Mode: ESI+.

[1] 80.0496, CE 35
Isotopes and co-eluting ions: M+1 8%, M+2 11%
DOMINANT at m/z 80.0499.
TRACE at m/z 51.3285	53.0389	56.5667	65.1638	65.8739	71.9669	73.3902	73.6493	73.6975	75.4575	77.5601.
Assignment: Ion formula C5H6N+; adduct and structure open. A better scan would help confirm this. tR 0.6 min.

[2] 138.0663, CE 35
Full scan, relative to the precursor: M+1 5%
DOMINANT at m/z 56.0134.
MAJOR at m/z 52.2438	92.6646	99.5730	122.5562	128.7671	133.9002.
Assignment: Ion formula C6H8N3O+; adduct and structure open. A better scan would help confirm this. Some main peaks are unassigned, so the spectrum may be mixed. tR 0.6 min.

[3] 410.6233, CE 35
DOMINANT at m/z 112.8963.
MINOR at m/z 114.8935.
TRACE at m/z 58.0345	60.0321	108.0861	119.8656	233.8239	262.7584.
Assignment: Likely inorganic or metal-containing ion. A better scan would help confirm this. tR 0.6 min.

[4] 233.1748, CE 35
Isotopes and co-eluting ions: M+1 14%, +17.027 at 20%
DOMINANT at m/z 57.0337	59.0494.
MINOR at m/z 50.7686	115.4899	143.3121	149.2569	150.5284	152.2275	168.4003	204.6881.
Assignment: Ion formula C12H25O4+; adduct and structure open. Some main peaks are unassigned, so the spectrum may be mixed. tR 0.6 min.

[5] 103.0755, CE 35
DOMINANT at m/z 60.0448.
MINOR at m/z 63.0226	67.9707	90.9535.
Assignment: C5H11O2+; most likely C5H10O2 as [M+H]+. No structure assigned. Some main peaks are unassigned, so the spectrum may be mixed. tR 0.5 min.

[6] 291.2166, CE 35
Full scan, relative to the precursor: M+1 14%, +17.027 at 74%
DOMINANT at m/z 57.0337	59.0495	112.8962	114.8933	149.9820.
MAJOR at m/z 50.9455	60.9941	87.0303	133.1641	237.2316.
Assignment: Best ion formula, uncertain: C15H31O5+. Some main peaks are unassigned, so the spectrum may be mixed. tR 0.6 min.

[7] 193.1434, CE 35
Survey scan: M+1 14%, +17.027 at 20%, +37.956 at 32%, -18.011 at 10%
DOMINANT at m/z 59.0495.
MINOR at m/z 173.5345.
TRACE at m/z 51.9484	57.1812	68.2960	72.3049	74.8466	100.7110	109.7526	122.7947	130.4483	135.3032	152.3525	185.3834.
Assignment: C9H21O4+; most likely C9H20O4 as [M+H]+. No structure assigned. tR 0.6 min.
Peak assignments: m/z 59.0495 C3H7O+

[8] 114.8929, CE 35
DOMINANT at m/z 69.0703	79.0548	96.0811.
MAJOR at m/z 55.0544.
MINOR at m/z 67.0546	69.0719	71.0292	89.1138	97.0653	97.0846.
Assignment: Formula: undetermined. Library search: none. tR 0.6 min.

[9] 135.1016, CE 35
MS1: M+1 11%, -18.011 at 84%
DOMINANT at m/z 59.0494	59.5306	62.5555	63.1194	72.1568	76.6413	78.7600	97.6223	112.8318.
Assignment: Ion formula C6H15O3+; adduct and structure open. A better scan would help confirm this. Some main peaks are unassigned, so the spectrum may be mixed. tR 0.6 min.

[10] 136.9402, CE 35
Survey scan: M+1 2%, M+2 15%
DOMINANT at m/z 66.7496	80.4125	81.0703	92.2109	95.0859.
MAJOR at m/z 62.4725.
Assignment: Likely inorganic or metal-containing ion. A better scan would help confirm this. tR 0.6 min.

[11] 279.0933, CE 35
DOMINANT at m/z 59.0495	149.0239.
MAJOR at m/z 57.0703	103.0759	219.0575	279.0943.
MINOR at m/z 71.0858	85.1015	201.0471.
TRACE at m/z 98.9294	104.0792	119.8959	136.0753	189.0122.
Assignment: Best ion formula, uncertain: C18H16OP+. The spectrum may be mixed. tR 0.5 min.

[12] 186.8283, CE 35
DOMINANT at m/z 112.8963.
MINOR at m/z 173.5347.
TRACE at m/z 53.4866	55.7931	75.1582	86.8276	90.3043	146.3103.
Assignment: Likely inorganic or metal-containing ion. A better scan would help confirm this. tR 0.5 min.

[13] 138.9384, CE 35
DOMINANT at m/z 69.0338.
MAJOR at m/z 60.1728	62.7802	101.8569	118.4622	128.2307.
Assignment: Best ion formula, uncertain: C4HClNaS+. A better scan would help confirm this. Some main peaks are unassigned, so the spectrum may be mixed. The spectrum may be mixed. tR 0.6 min.

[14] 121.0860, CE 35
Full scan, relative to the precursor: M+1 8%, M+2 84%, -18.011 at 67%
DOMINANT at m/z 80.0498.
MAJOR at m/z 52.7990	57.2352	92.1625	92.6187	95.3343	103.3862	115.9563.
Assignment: Best ion formula, uncertain: C5H13O3+. A better scan would help confirm this. Some main peaks are unassigned, so the spectrum may be mixed. tR 0.6 min.

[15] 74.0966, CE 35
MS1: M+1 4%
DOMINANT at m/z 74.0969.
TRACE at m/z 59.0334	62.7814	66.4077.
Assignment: Ion formula C4H12N+; adduct and structure open. Possibly formed in the source. tR 0.6 min.

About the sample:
Source: Vibrio cholerae
Acquired on: Thermo Fusion Orbitrap
Sample: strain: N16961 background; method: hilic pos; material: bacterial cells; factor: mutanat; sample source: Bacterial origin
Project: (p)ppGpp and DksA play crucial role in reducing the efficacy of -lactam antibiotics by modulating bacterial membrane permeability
